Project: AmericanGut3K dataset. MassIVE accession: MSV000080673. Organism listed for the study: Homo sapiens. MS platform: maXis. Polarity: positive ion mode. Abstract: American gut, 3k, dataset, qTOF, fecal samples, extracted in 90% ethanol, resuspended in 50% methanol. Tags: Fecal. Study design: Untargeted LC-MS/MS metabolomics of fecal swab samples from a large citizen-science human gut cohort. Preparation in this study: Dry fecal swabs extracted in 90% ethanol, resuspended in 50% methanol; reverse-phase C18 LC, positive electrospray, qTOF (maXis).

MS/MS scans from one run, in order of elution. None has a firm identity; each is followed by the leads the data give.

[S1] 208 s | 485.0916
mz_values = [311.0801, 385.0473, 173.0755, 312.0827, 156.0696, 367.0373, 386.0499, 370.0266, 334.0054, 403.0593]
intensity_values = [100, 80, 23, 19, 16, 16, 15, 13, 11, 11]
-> Candidate ion formulas, none certain: C14H22N4O13P+ (83% of fragment height).

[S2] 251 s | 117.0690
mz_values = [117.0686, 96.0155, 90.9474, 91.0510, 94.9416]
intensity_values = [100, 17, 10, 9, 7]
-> The ion is C9H9+. A better scan would help confirm this.

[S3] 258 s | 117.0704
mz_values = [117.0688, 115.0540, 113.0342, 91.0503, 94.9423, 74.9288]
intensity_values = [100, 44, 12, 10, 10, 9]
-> Best ion formula, uncertain: C9H9+.

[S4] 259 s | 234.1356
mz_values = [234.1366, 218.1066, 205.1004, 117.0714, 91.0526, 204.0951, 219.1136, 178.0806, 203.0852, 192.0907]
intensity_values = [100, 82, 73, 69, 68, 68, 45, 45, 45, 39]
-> The ion is C18H17+. The selected precursor is its M+1 isotope peak.

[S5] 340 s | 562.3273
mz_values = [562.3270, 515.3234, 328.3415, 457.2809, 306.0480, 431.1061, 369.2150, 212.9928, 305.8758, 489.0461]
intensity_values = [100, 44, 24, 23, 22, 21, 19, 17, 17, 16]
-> Best ion formula, uncertain: C26H50NaO11+. The selected precursor is its M+1 isotope peak.

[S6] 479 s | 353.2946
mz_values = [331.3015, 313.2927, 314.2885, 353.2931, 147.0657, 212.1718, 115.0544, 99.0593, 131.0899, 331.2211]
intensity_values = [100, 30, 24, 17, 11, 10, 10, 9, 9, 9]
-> Fragments with one fitting formula: 115.0544 C9H7+.

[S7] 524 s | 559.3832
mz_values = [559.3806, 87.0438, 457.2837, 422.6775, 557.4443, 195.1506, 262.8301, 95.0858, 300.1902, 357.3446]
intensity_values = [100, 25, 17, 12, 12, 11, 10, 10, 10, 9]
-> Fragments with one fitting formula: 95.0858 C7H11+, 87.0438 C4H7O2+.

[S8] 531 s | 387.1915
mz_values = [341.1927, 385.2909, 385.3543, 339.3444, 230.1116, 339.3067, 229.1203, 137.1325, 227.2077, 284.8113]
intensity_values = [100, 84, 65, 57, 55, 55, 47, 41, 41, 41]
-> Best ion formula, uncertain: C21H27N2O5+.
